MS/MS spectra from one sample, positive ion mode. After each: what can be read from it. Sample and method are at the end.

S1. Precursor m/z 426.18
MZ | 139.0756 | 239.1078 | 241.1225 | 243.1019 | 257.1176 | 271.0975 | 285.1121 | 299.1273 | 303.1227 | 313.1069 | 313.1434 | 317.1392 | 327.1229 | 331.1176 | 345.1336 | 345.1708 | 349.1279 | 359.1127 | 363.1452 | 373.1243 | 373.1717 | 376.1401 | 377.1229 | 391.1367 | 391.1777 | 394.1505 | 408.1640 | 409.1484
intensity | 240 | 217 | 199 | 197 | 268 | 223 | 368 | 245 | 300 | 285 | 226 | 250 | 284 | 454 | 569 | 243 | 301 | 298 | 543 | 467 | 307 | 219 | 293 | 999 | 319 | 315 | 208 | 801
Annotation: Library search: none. Formula: undetermined. Low-mass fragments fit 139.0756 C8H11O2+. RT 294 s.

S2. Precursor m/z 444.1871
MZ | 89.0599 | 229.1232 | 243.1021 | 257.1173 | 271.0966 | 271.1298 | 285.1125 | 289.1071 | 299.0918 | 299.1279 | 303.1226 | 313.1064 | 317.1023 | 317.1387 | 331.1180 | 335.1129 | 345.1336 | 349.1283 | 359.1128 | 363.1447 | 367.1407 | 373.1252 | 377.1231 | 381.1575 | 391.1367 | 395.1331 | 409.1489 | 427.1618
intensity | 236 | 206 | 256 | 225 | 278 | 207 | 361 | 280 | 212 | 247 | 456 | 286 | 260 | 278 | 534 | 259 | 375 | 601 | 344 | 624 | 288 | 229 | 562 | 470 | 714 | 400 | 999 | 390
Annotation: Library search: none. Formula: undetermined. Low-mass fragments fit 89.0599 C4H9O2+. Commonly read as 89.0599 (polyethylene glycol unit), though other structures fit. RT 295 s.

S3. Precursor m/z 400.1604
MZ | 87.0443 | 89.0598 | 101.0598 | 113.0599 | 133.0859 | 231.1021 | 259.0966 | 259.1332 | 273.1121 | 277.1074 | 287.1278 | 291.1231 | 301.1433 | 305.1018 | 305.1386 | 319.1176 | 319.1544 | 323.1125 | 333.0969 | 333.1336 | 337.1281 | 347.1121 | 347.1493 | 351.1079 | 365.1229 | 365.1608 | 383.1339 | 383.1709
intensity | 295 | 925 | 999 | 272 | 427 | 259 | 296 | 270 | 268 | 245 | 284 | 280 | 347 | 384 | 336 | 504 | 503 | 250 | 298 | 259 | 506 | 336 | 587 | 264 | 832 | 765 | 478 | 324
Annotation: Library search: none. Formula: undetermined. Low-mass fragments fit 133.0859 C6H13O3+, 113.0599 C6H9O2+, 101.0598 C5H9O2+, 89.0598 C4H9O2+, 87.0443 C4H7O2+. Commonly read as 133.0859 (polyethylene glycol unit), 89.0598 (polyethylene glycol unit), though other structures fit. RT 296 s.

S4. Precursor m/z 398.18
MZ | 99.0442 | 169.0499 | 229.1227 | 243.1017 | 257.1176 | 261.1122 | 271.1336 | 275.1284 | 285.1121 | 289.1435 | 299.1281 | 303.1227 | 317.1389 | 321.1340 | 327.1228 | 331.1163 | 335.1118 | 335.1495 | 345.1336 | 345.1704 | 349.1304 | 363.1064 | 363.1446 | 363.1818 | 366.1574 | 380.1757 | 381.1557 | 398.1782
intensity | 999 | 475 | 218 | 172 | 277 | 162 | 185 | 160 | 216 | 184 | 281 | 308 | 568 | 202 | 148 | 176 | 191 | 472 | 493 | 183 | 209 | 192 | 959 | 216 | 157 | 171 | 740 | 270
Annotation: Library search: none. Formula: undetermined. Low-mass fragments fit 169.0499 C8H9O4+, 99.0442 C5H7O2+. RT 296 s.

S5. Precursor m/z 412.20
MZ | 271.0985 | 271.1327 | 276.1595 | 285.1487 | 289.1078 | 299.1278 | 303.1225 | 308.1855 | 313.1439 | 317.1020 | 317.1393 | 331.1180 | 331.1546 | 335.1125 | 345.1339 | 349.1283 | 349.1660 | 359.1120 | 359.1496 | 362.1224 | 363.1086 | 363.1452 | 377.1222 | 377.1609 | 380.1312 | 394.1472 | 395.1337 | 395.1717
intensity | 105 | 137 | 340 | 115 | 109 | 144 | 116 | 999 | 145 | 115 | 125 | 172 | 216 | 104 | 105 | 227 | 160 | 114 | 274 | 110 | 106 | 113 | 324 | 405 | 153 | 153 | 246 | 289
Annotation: Reads as metal adduct ion. (p = 0.64). RT 299 s.

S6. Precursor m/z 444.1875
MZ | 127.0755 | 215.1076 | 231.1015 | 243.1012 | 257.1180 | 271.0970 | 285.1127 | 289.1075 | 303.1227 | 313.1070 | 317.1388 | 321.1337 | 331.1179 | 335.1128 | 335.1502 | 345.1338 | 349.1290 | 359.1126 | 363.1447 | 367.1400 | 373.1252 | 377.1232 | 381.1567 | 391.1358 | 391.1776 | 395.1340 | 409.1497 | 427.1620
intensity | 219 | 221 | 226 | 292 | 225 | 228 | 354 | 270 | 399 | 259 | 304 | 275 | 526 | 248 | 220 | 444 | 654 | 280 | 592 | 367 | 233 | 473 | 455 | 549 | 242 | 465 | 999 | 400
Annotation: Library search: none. Formula: undetermined. Low-mass fragments fit 127.0755 C7H11O2+. RT 301 s.

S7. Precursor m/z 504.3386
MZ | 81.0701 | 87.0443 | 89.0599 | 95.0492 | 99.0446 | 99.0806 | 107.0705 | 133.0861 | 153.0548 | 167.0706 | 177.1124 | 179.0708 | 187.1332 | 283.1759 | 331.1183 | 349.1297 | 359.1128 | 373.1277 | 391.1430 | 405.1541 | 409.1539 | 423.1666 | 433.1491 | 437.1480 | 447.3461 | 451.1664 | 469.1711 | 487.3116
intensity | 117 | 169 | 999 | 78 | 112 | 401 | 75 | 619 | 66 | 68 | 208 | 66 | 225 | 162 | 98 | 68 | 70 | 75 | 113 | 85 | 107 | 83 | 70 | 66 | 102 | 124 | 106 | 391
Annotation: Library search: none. Formula: undetermined. Low-mass fragments fit 167.0706 C9H11O3+, 153.0548 C8H9O3+, 133.0861 C6H13O3+, 107.0705 C4H11O3+, 99.0806 C6H11O+, 99.0446 C5H7O2+, 95.0492 C6H7O+, 89.0599 C4H9O2+, 87.0443 C4H7O2+, 81.0701 C6H9+. Commonly read as 133.0861 (polyethylene glycol unit), 89.0599 (polyethylene glycol unit), though other structures fit. RT 302 s.

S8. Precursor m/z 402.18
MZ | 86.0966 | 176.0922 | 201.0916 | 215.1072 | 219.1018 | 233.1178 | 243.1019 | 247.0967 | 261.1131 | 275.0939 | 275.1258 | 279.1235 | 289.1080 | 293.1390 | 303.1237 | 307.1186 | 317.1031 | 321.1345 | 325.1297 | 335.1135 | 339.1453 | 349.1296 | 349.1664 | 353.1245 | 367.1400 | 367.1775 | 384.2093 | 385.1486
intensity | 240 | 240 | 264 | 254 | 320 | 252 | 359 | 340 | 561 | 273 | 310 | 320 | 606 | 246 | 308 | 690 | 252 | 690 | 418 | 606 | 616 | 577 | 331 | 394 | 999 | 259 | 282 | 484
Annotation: Reads as metal adduct ion. (p = 0.70). RT 303 s.

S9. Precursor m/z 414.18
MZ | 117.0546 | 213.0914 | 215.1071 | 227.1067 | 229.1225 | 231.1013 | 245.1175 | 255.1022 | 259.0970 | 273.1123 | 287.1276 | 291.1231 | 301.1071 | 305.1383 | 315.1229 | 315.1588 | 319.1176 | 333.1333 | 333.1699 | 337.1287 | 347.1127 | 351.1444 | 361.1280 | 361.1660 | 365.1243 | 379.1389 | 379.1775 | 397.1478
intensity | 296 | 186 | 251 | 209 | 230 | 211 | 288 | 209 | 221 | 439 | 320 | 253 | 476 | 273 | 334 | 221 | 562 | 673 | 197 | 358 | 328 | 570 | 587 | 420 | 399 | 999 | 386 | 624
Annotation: Reads as metal adduct ion. (p = 0.74). RT 304 s.

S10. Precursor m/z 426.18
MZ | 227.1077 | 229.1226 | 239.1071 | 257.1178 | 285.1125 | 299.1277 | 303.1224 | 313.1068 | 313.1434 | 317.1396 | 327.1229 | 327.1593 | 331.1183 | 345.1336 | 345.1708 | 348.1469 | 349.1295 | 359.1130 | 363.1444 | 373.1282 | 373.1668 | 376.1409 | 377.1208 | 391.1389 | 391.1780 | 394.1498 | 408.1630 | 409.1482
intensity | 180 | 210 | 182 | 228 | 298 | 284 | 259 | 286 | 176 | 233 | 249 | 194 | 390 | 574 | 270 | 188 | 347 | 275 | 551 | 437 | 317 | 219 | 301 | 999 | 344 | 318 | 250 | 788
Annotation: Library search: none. Formula: undetermined. RT 304 s.

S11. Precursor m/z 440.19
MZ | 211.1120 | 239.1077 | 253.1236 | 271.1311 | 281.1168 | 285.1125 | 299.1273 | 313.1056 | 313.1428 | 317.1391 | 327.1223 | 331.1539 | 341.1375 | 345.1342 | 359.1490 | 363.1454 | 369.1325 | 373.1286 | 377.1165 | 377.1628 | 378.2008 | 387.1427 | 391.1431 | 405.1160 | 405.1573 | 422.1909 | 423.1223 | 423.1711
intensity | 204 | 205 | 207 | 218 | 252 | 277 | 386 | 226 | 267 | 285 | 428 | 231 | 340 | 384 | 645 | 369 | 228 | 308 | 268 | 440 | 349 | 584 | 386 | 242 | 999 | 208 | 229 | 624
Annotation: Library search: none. Formula: undetermined. RT 304 s.

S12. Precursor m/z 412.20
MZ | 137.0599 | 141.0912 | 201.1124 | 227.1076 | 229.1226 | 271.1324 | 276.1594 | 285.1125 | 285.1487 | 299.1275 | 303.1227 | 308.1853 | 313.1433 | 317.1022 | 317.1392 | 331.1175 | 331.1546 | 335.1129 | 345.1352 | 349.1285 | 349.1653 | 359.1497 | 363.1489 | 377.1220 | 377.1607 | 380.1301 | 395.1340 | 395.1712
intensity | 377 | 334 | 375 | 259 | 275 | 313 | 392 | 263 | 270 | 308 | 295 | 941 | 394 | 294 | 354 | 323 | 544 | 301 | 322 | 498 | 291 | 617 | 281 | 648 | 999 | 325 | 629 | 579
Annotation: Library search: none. Formula: undetermined. Low-mass fragments fit 141.0912 C8H13O2+, 137.0599 C8H9O2+. RT 305 s.

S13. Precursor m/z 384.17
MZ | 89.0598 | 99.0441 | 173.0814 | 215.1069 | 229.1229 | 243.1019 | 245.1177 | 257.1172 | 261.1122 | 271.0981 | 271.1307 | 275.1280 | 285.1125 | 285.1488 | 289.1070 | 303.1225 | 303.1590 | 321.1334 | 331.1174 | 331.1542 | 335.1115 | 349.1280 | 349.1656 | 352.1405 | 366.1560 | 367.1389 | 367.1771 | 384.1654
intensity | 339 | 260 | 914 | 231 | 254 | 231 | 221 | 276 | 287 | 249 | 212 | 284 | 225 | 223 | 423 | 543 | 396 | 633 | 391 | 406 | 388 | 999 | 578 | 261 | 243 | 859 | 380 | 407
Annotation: Reads as metal adduct ion. (p = 0.78). RT 305 s.

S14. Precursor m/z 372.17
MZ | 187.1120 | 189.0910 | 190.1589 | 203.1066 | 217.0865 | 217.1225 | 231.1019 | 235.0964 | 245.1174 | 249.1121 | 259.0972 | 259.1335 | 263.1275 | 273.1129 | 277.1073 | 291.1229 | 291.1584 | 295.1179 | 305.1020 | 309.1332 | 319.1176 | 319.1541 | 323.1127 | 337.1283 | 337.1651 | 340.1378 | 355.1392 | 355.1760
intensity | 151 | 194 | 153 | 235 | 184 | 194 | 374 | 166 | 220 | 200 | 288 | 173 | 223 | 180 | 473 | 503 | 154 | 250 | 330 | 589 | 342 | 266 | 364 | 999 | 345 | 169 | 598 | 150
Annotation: Reads as calcium adduct ion (CaC16H30NO6+). (p = 0.80). RT 305 s.

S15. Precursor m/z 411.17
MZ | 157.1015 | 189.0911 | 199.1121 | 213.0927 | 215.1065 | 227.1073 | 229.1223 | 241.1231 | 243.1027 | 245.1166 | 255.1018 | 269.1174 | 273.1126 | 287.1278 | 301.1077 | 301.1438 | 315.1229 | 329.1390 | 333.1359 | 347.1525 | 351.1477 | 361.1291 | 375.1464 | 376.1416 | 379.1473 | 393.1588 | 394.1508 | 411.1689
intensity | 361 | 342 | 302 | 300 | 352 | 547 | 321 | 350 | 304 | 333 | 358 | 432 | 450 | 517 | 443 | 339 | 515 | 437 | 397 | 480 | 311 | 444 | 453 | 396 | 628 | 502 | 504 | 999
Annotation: Reads as calcium adduct ion (CaC16H34NO6Cl+). (p = 0.74). RT 306 s.

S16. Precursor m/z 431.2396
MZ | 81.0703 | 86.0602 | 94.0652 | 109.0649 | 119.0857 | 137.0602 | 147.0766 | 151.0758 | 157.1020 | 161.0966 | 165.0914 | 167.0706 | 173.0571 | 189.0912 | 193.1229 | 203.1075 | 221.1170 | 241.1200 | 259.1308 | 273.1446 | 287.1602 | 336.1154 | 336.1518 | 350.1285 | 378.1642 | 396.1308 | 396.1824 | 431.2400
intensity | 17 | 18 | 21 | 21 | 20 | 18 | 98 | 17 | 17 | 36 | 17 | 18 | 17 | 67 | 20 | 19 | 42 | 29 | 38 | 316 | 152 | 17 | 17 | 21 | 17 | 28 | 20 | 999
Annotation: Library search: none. Formula: undetermined. Low-mass fragments fit 167.0706 C9H11O3+, 165.0914 C10H13O2+, 151.0758 C9H11O2+, 147.0766 C5H11N2O3+, 137.0602 C8H9O2+, 119.0857 C9H11+, 109.0649 C7H9O+, 94.0652 C6H8N+, 86.0602 C4H8NO+, 81.0703 C6H9+. RT 308 s.

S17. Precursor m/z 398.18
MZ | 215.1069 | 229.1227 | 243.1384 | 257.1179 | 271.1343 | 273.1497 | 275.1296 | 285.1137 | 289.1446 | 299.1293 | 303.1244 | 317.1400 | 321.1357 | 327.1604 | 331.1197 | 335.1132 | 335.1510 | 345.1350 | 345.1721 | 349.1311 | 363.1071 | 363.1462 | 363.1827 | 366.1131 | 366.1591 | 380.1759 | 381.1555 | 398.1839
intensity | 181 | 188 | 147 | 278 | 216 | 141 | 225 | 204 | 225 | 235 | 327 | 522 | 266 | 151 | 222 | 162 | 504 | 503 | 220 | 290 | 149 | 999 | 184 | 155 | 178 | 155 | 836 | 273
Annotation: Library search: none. Formula: undetermined. RT 308 s.

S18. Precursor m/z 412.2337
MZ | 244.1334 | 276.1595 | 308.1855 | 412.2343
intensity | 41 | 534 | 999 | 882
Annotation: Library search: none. Formula: undetermined. RT 309 s.

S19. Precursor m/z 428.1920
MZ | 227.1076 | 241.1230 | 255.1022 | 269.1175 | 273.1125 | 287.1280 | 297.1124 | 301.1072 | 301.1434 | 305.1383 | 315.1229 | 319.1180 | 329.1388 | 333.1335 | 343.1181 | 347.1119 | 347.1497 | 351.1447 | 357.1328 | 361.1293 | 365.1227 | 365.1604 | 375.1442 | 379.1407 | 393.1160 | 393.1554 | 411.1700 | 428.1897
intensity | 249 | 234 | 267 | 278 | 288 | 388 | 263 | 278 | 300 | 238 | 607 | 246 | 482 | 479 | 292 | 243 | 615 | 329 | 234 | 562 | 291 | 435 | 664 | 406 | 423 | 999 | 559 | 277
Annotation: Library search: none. Formula: undetermined. RT 310 s.

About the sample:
Source given for the study: environmental samples
Instrument: Q Exactive
Extract: solid-phase extraction (PPL)
Material: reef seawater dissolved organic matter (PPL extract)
Setting: coral reef, Moorea
Project: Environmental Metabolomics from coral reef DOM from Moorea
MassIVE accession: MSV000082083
